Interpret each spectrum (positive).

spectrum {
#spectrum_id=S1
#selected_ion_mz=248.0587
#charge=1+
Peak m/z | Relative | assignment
184.0429 | 1000 | C8H10NO2S+ (loss of CH2O2 + H2O)
230.0481 | 856 | C9H12NO4S+ (loss of H2O)
158.0269 | 136 | C6H8NO2S+ (loss of C3H6O3)
104.0528 | 123 | C4H10NS+
202.0536 | 110 | C8H12NO3S+ (loss of CH2O2)
231.0515 | 105 | 
185.0465 | 80 | 
138.0375 | 80 | C7H8NS+
144.0656 | 63 | C6H10NO3+
248.0588 | 59 | C9H14NO5S+ precursor
}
Likely formula C9H13NO5S ([M+H]+, ion C9H14NO5S+). Likely class: Carboxylic acids and derivatives. Elutes at 0.6 min.
Ranked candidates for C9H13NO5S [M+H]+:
- CSCCC(NC(=O)C=CC(=O)O)C(=O)O (0.33)
- C=C(C(=O)O)C(=O)NC(CCSC)C(=O)O (in silico) (0.04)
- other (0.63)

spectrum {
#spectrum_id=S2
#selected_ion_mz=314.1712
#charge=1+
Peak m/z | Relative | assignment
269.1129 | 1000 | C12H17N2O5+ (loss of C2H7N)
211.1079 | 624 | C10H15N2O3+
270.1168 | 170 | 
70.0655 | 158 | C4H8N+
111.0441 | 129 | C6H7O2+
277.1180 | 125 | 
168.0515 | 115 | 
169.0974 | 107 | C8H13N2O2+
72.0810 | 106 | C4H10N+
197.0927 | 82 | C9H13N2O3+
}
Best ion formula, uncertain: C14H24N3O5+. Elutes at 0.5 min.

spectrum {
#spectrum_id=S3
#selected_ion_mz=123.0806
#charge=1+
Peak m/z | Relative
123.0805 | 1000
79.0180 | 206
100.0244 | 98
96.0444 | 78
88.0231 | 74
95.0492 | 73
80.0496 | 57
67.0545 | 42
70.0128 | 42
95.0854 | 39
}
Likely formula C8H10O ([M+H]+, ion C8H11O+). Elutes at 0.6 min.

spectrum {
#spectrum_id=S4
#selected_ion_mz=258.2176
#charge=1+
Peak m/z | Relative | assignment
258.2174 | 1000 | C13H28N3O2+ precursor
128.1071 | 825 | C7H14NO+
100.0757 | 774 | C5H10NO+
240.0868 | 174 | 
168.0655 | 138 | 
96.0443 | 117 | C5H6NO+
222.0759 | 112 | 
142.1229 | 106 | C8H16NO+
86.0964 | 100 | C5H12N+
242.1498 | 74 | 
}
Likely formula C13H27N3O2 ([M+H]+, ion C13H28N3O2+). Elutes at 0.5 min.
Ranked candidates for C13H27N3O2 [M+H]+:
- CCCC(=O)NCCCCNCCCNC(C)=O (in silico) (0.12)
- CCCC(=O)NCCCNCCCCNC(C)=O (in silico) (0.05)
- other (0.83)

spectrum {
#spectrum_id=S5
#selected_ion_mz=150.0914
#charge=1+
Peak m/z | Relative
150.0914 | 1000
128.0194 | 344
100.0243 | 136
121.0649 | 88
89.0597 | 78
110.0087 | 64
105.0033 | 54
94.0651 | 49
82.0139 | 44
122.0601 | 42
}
Best ion formula, uncertain: C9H12NO+. This scan alone may not settle the call. Elutes at 0.4 min.

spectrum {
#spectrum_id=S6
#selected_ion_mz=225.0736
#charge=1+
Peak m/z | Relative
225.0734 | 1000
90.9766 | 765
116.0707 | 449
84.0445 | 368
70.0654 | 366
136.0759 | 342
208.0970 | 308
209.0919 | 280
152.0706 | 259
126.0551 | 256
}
Fragments with one fitting formula: 152.0706 C8H10NO2+, 116.0707 C5H10NO2+, 84.0445 C4H6NO+, 70.0654 C4H8N+. Formula: undetermined. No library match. Elutes at 0.7 min.

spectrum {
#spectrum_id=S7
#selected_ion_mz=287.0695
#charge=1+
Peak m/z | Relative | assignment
259.0747 | 1000 | C10H15N2O4S+ (loss of CO)
138.0375 | 555 | C7H8NS+
241.0640 | 415 | C10H13N2O3S+ (loss of CH2O2)
287.0696 | 329 | C11H15N2O5S+ precursor
98.0601 | 288 | C5H8NO+
184.0429 | 264 | C8H10NO2S+
229.0641 | 222 | C9H13N2O3S+ (loss of C2H2O2)
260.0786 | 132 | 
156.0480 | 98 | C7H10NOS+
90.9767 | 80 | 
}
Likely formula C11H14N2O5S ([M+H]+, ion C11H15N2O5S+). Elutes at 0.7 min.

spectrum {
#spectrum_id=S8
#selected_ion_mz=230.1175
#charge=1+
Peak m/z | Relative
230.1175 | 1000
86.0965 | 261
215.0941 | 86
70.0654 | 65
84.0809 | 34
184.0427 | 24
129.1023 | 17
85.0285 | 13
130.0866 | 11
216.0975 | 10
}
Likely formula C14H15NO2 ([M+H]+, ion C14H16NO2+). Elutes at 0.7 min.

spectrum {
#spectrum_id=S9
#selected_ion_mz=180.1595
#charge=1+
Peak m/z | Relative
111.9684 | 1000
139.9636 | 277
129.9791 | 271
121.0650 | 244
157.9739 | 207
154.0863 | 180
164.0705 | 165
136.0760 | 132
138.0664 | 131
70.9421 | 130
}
Reads as inorganic or metal-containing ion. This scan alone may not settle the call. Elutes at 0.7 min.

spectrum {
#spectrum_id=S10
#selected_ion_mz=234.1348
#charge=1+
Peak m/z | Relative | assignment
70.0654 | 1000 | C4H8N+
112.0870 | 520 | C5H10N3+
234.1348 | 240 | C11H16N5O+ precursor
200.0710 | 95 | 
218.0811 | 77 | 
71.0687 | 44 | 
144.1021 | 36 | 
113.0904 | 28 | 
106.0287 | 24 | 
190.1075 | 20 | 
}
Likely formula C11H15N5O ([M+H]+, ion C11H16N5O+). Elutes at 0.5 min.

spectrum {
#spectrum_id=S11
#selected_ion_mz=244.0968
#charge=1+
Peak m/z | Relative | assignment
244.0968 | 1000 | C14H14NO3+ precursor
123.0441 | 105 | C7H7O2+
70.0654 | 91 | C4H8N+
108.0444 | 72 | C6H6NO+
112.0870 | 71 | 
98.0964 | 67 | 
122.0602 | 45 | C7H8NO+
126.0552 | 44 | C6H8NO2+
172.0604 | 19 | 
72.0810 | 18 | 
}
Best ion formula, uncertain: C14H14NO3+. Elutes at 0.7 min.
Ranked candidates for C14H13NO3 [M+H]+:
- N-[(3,4-dihydroxyphenyl)methyl]benzamide, O=C(NCc1ccc(O)c(O)c1)c1ccccc1 (0.14)
- 4-{(E)-[(2-methoxyphenyl)imino]methyl}benzene-1,3-diol, COc1ccccc1N=Cc1ccc(O)cc1O (0.03)
- other (0.83)

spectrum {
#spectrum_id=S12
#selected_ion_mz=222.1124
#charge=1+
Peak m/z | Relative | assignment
222.1125 | 1000 | C12H16NO3+ precursor
178.0864 | 101 | C10H12NO2+ (loss of C2H4O)
206.0928 | 77 | 
206.0814 | 63 | C11H12NO3+ (loss of CH4)
155.9747 | 54 | 
70.0654 | 50 | C4H8N+
176.1069 | 47 | C11H14NO+ (loss of CH2O2)
200.9728 | 46 | 
194.1176 | 38 | C11H16NO2+ (loss of CO)
153.1388 | 36 | 
}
Likely formula C12H15NO3 ([M+H]+, ion C12H16NO3+). Elutes at 0.4 min.

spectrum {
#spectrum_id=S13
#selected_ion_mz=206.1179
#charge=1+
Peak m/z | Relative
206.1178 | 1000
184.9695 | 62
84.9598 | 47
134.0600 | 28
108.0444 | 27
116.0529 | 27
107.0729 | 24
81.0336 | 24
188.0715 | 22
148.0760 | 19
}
Best ion formula, uncertain: C12H16NO2+. This scan alone may not settle the call. Elutes at 0.7 min.

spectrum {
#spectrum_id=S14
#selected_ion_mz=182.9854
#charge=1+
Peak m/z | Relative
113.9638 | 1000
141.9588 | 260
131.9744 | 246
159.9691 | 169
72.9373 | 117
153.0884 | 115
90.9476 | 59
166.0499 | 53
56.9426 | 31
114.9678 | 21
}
Reads as inorganic or metal-containing ion. Elutes at 0.5 min.

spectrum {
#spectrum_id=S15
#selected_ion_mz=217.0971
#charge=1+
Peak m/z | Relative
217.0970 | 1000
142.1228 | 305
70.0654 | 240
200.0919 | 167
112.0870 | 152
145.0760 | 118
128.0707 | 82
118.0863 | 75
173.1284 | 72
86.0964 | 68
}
Best ion formula, uncertain: C12H13N2O2+. This spectrum alone may not be enough to confirm it. Elutes at 0.5 min.

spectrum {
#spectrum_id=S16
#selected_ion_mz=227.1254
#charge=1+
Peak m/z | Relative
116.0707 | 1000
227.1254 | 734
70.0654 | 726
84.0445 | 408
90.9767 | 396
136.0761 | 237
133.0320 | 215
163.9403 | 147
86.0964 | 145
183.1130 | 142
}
Fragments with one fitting formula: 86.0964 C5H12N+, 70.0654 C4H8N+. Formula: undetermined. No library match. Elutes at 0.7 min.

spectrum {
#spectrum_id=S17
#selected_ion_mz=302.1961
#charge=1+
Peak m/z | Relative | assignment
102.0914 | 1000 | C5H12NO+
302.1960 | 615 | C15H28NO5+ precursor
123.1169 | 258 | C9H15+
62.0604 | 65 | C2H8NO+
81.0700 | 61 | C6H9+
103.0947 | 60 | 
128.1072 | 41 | C7H14NO+
84.0808 | 30 | 
124.1205 | 20 | 
57.0703 | 13 | 
}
[M+H]+ of C15H27NO5; best candidate, uncertain: CC1(C)CC(OC(=O)CCC(=O)O)CC(C)(C)N1CCO. Elutes at 0.7 min.
Ranked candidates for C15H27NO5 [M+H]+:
- CC1(C)CC(OC(=O)CCC(=O)O)CC(C)(C)N1CCO (0.66)
- CC1(C)CC(O)CC(C)(C)N1CCOC(=O)CCC(=O)O (0.05)
- CCON1C(C)(C)CC(OC(=O)CCC(=O)O)CC1(C)C (0.04)
- CC(O)N1C(C)(C)CC(OC(=O)CCC(=O)O)CC1(C)C (0.03)
- other (0.22)

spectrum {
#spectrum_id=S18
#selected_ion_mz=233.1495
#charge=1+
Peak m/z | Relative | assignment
74.0603 | 1000 | C3H8NO+
70.0654 | 261 | C4H8N+
132.1021 | 222 | C6H14NO2+
187.1445 | 161 | C9H19N2O2+ (loss of CH2O2)
86.0964 | 152 | C5H12N+
233.1489 | 142 | C10H21N2O4+ precursor
112.0870 | 133 | 
56.0499 | 74 | C3H6N+
217.0973 | 66 | 
114.0914 | 52 | C6H12NO+
}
Likely formula C10H20N2O4 ([M+H]+, ion C10H21N2O4+). Likely class: Carboxylic acids and derivatives. Elutes at 0.6 min.
Ranked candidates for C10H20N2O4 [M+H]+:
- Threonylleucine, CC(C)CC(NC(=O)C(N)C(C)O)C(=O)O (0.30)
- Thr-Ile, CCC(C)C(NC(=O)C(N)C(C)O)C(=O)O (0.10)
- other (0.60)

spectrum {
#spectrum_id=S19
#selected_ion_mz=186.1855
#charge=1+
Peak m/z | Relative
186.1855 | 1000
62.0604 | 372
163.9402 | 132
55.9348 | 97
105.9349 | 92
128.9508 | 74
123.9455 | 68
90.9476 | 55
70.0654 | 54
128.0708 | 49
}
Fragments with one fitting formula: 70.0654 C4H8N+, 62.0604 C2H8NO+. Formula: undetermined. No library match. Elutes at 0.6 min.

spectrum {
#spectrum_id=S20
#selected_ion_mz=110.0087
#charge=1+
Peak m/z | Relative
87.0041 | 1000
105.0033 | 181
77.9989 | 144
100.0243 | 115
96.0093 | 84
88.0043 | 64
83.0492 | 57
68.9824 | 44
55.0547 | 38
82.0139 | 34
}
Probably not a sample metabolite as such: magnesium adduct ion, MgC3H4NO2+. Elutes at 0.5 min.

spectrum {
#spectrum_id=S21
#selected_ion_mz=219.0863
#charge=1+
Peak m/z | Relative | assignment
127.0392 | 1000 | C6H7O3+ (loss of C3H8O3)
111.0441 | 339 | C6H7O2+
145.0497 | 320 | C6H9O4+ (loss of C3H6O2)
158.0576 | 166 | 
81.0336 | 162 | C5H5O+
90.9766 | 159 | 
90.0549 | 135 | 
128.0425 | 100 | 
203.0854 | 83 | 
219.0858 | 83 | C9H15O6+ precursor
}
Likely formula C9H14O6 ([M+H]+, ion C9H15O6+). Elutes at 0.7 min.

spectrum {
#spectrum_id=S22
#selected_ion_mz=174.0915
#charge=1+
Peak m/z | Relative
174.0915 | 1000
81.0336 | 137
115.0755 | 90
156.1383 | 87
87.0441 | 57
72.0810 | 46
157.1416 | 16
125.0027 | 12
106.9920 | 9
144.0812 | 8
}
The ion is C11H12NO+. This scan alone may not settle the call. Elutes at 0.6 min.

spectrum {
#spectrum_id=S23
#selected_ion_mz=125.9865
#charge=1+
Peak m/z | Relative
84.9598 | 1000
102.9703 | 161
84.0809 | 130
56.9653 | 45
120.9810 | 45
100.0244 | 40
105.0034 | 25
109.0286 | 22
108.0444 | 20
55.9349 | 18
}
Probably not a sample metabolite as such: calcium adduct ion, CaC3H4NO2+. Elutes at 0.4 min.

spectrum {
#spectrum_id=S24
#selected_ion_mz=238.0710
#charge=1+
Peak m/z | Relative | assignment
192.0658 | 1000 | C10H10NO3+ (loss of CH2O2)
238.0710 | 348 | C11H12NO5+ precursor
148.1122 | 137 | 
193.0695 | 120 | 
164.0706 | 112 | C9H10NO2+ (loss of C2H2O3)
192.1022 | 110 | 
175.1232 | 101 | 
152.0707 | 85 | C8H10NO2+ (loss of C3H2O3)
220.1330 | 72 | 
72.0811 | 54 | 
}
Likely formula C11H11NO5 ([M+H]+, ion C11H12NO5+). Elutes at 0.7 min.

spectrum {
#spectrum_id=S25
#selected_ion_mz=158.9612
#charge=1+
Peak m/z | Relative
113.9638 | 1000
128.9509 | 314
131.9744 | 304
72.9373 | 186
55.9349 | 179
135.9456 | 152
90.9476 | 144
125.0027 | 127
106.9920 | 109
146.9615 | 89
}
Reads as inorganic or metal-containing ion. Elutes at 0.8 min.

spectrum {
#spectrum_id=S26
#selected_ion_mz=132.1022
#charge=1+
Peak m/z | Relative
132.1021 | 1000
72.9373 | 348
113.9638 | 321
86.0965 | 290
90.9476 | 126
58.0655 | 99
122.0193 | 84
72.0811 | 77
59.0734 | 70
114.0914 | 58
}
Likely formula C6H13NO2 ([M+H]+, ion C6H14NO2+). Elutes at 0.6 min.

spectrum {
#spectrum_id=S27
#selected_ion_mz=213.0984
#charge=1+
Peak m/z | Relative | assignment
185.1036 | 1000 | C7H13N4O2+ (loss of CO)
169.0608 | 383 | C7H9N2O3+ (loss of CH4N2)
170.0798 | 265 | C6H10N4O2+•
88.0757 | 159 | C4H10NO+
104.0707 | 107 | C4H10NO2+
72.0811 | 104 | C4H10N+
196.0973 | 104 | 
140.1072 | 88 | 
70.0654 | 81 | C4H8N+
84.0444 | 80 | C4H6NO+
}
Best ion formula, uncertain: C8H13N4O3+. Elutes at 0.7 min.

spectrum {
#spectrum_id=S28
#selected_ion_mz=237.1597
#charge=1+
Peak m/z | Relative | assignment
220.1331 | 1000 | C13H18NO2+ (loss of NH3)
72.0810 | 684 | C4H10N+
237.1595 | 563 | C13H21N2O2+ precursor
107.0491 | 325 | C7H7O+
120.0809 | 254 | C8H10N+
149.0598 | 185 | C9H9O2+ (loss of C4H12N2)
221.1366 | 184 | 
90.9766 | 87 | 
183.9122 | 56 | 
213.9226 | 43 | 
}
[M+H]+ of C13H20N2O2; best candidate, uncertain: N-(4-aminobutyl)-3-(4-hydroxyphenyl)propanimidic acid, NCCCCNC(=O)CCc1ccc(O)cc1. Elutes at 0.6 min.
Ranked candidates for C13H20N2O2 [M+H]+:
- N-(4-aminobutyl)-3-(4-hydroxyphenyl)propanimidic acid, NCCCCNC(=O)CCc1ccc(O)cc1 (0.52)
- N-(4-aminobutyl)-3-(2-hydroxyphenyl)propanamide, NCCCCNC(=O)CCc1ccccc1O (0.09)
- other (0.39)

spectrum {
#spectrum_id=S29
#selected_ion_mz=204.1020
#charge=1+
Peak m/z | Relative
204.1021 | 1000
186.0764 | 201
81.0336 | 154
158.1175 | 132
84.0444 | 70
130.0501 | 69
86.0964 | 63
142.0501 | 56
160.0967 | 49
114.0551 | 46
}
Best ion formula, uncertain: C12H14NO2+. This scan alone may not settle the call. Elutes at 0.4 min.

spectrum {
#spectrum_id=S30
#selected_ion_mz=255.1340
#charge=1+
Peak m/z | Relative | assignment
175.1231 | 1000 | C11H15N2+ (loss of CH4O4)
148.1122 | 861 | C10H14N+
158.0964 | 190 | C11H12N+ (loss of CH7NO4)
84.0809 | 135 | C5H10N+
176.1264 | 126 | 
149.1154 | 99 | 
237.1231 | 94 | C12H17N2O3+ (loss of H2O)
219.1125 | 75 | C12H15N2O2+ (loss of 2 H2O)
94.0651 | 72 | C6H8N+
176.1071 | 56 | C11H14NO+ (loss of CH5NO3)
}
[M+H]+ of C12H18N2O4; best candidate, uncertain: pyrraline, NC(CCCCn1c(C=O)ccc1CO)C(=O)O. Likely class: Carboxylic acids and derivatives. Elutes at 0.7 min.
Ranked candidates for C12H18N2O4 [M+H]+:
- pyrraline, NC(CCCCn1c(C=O)ccc1CO)C(=O)O (0.69)
- NC(CCCCc1cc(CO)[nH]c1C=O)C(=O)O (0.04)
- other (0.27)

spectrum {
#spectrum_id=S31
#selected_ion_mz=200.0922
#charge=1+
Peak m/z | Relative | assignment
154.0863 | 1000 | C8H12NO2+ (loss of CH2O2)
128.9509 | 303 | 
200.0921 | 302 | C9H14NO4+ precursor
146.9615 | 175 | 
131.9744 | 171 | 
126.0915 | 143 | C7H12NO+ (loss of C2H2O3)
158.9614 | 131 | 
181.0973 | 124 | 
182.0816 | 110 | C9H12NO3+ (loss of H2O)
135.9458 | 108 | 
}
Best ion formula, uncertain: C9H14NO4+. Likely class: Carboxylic acids and derivatives. Elutes at 0.6 min.

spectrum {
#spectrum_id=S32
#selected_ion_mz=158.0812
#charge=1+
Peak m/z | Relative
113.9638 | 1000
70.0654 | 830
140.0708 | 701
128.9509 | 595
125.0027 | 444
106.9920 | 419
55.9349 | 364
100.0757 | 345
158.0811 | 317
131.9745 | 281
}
Likely formula C7H11NO3 ([M+H]+, ion C7H12NO3+). Some main peaks are unassigned, so the spectrum may be mixed. Elutes at 0.5 min.

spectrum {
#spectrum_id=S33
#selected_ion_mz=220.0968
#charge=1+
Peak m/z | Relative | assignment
90.0549 | 1000 | C3H8NO2+
202.1076 | 371 | 
220.0969 | 283 | C12H14NO3+ precursor
184.0970 | 260 | 
116.0343 | 168 | C4H6NO3+
60.0448 | 141 | C2H6NO+
124.0758 | 130 | C7H10NO+ (loss of C5H4O2)
86.0964 | 109 | 
132.1021 | 109 | 
124.0394 | 104 | C6H6NO2+ (loss of C6H8O)
}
Best ion formula, uncertain: C12H14NO3+. Elutes at 0.6 min.

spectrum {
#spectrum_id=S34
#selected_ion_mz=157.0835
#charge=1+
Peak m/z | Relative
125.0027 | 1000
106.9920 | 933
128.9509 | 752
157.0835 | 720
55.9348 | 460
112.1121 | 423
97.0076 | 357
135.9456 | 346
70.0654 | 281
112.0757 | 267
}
Fragments with one fitting formula: 112.0757 C6H10NO+. Formula: undetermined. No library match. Elutes at 0.6 min.

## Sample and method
Sample origin: Homo sapiens
Instrument: Q Exactive
Material: stool
Method: positive mode, Q Exactive
Clinical group: schizophrenia
Dataset: Schizophrenia and aging study
MassIVE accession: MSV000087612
